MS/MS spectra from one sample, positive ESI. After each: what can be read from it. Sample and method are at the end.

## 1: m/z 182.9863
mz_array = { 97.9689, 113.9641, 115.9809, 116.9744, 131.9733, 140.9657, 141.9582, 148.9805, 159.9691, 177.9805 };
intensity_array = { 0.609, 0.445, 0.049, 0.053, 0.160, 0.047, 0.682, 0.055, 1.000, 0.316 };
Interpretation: Likely inorganic or metal-containing ion. Observed at 742 s.

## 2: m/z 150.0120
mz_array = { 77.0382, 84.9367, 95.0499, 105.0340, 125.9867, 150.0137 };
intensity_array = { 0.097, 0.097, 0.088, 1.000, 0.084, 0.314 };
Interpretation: Fragments with one fitting formula: 77.0382 C6H5+. Observed at 751 s.

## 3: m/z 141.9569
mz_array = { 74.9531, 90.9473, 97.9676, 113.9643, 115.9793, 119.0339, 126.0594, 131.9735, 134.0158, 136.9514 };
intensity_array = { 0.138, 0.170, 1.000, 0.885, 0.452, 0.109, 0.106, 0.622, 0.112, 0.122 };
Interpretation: Likely inorganic or metal-containing ion. Observed at 714 s.

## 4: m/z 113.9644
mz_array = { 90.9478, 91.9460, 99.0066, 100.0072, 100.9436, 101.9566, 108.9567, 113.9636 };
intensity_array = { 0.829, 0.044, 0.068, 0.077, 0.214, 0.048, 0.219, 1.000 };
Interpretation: Likely inorganic or metal-containing ion. Observed at 710 s.

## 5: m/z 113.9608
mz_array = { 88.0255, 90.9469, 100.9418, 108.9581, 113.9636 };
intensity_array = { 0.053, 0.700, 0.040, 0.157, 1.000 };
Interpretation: Likely inorganic or metal-containing ion. A better scan would help confirm this. Observed at 720 s.

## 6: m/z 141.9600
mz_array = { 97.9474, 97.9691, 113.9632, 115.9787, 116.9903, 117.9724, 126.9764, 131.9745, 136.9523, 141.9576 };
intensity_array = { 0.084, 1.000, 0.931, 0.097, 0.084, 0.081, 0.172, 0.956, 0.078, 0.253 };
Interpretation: Likely inorganic or metal-containing ion. Observed at 715 s.

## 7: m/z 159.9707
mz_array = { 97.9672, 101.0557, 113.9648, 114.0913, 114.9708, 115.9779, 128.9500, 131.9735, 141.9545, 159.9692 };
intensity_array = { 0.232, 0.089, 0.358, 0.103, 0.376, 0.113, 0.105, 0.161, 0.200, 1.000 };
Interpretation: Likely inorganic or metal-containing ion. Observed at 722 s.

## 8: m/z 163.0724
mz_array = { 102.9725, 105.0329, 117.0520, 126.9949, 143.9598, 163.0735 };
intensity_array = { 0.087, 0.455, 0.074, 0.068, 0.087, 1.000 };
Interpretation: Tentative composition C8H12NaO2+. A better scan would help confirm this. Observed at 748 s.

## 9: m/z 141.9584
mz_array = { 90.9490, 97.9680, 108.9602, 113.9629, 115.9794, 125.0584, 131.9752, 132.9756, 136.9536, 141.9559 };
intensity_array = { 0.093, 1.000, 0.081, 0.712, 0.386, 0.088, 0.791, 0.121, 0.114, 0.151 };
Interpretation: Likely inorganic or metal-containing ion. Observed at 719 s.

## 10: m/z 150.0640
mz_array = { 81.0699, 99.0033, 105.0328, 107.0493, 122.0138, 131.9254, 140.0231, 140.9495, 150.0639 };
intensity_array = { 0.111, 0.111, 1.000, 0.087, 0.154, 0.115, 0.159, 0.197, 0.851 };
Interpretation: Fragments with one fitting formula: 81.0699 C6H9+. Observed at 754 s.

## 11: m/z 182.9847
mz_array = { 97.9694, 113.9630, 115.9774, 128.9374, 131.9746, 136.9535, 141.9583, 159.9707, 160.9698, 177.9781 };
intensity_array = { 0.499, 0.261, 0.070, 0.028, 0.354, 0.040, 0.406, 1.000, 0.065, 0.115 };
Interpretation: Likely inorganic or metal-containing ion. Observed at 718 s.

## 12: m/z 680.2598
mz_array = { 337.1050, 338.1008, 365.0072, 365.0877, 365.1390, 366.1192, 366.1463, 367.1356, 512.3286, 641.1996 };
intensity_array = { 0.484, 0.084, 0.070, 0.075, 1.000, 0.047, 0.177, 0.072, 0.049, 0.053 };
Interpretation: Tentative formulas, best first: C38H38N3O9+ (72% of fragment height). Observed at 758 s.

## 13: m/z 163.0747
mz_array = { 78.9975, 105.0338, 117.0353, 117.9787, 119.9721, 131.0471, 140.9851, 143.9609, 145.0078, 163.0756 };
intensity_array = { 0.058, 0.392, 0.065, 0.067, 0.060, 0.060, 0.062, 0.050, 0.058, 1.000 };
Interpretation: The ion is C10H11O2+. A better scan would help confirm this. Observed at 718 s.

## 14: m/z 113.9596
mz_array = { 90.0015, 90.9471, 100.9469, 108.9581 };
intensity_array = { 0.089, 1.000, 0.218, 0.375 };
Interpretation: Likely inorganic or metal-containing ion. Observed at 734 s.

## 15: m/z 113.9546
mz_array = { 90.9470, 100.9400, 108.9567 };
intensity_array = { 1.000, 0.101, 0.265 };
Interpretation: Likely inorganic or metal-containing ion. A better scan would help confirm this. Observed at 772 s.

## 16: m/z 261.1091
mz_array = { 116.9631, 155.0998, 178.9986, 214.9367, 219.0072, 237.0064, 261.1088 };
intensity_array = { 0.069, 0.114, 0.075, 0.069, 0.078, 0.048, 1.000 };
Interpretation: Tentative composition C13H18NaO4+. Another ion of the same compound would help confirm this. Observed at 773 s.

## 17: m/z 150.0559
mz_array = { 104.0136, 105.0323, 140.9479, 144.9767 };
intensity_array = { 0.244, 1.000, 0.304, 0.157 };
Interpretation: Tentative composition C8H8NO2+. A better scan would help confirm this. Observed at 758 s.

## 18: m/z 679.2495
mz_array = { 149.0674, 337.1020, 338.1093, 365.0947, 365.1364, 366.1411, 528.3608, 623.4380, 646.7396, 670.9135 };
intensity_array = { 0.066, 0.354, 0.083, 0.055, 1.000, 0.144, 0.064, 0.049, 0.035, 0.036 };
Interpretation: Tentative formulas, best first: C27H43N4O14S+ (68% of fragment height). Observed at 779 s.

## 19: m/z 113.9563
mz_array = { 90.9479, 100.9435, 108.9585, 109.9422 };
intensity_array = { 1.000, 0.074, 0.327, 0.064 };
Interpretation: Likely inorganic or metal-containing ion. A better scan would help confirm this. Observed at 713 s.

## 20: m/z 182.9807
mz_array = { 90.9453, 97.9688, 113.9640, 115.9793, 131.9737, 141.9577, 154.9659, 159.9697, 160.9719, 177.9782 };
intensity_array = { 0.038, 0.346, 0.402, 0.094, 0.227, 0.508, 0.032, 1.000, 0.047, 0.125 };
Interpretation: Likely inorganic or metal-containing ion. Observed at 725 s.

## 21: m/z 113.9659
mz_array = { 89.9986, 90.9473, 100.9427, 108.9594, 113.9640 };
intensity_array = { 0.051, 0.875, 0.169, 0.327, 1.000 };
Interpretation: Likely inorganic or metal-containing ion. A better scan would help confirm this. Observed at 715 s.

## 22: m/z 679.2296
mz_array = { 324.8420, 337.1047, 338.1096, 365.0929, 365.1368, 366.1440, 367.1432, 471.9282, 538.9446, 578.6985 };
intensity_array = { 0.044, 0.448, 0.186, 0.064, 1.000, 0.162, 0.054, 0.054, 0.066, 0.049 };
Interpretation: Tentative formulas, best first: C38H35N2O10+ (58% of fragment height). Observed at 763 s.

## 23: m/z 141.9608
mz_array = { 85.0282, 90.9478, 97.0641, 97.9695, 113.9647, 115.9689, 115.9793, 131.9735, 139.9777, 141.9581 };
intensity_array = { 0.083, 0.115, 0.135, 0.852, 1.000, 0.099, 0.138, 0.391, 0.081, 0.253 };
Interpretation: Likely inorganic or metal-containing ion. Observed at 751 s.

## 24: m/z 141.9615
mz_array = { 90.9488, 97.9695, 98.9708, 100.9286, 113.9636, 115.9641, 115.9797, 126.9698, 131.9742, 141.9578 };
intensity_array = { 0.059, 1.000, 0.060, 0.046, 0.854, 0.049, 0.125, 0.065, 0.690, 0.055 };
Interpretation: Likely inorganic or metal-containing ion. Observed at 723 s.

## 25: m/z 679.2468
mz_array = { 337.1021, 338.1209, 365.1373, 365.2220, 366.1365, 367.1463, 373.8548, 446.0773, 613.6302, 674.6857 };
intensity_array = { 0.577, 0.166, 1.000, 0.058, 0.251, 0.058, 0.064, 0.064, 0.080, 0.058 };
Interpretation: Tentative composition C35H35N8O5S+. Observed at 755 s.
Possible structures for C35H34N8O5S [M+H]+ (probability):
- [C-]#[N+]C(=Cc1cc2c(s1)-c1ccc(N(C)CCOC(=O)NCc3ccc(COc4nc(N)nc5nc[nH]c45)cc3)cc1C2(C)C)C(=O)OC (0.14)
- something else (0.86)

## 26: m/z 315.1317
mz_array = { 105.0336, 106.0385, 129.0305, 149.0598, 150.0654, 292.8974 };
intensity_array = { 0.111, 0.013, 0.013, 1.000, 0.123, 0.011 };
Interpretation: Tentative formulas, best first: C10H24N2O7P+ (72% of fragment height). Observed at 757 s.

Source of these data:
Source: Homo sapiens
Mass spectrometer: maXis
Material: feces
Project: Danone fermentation study
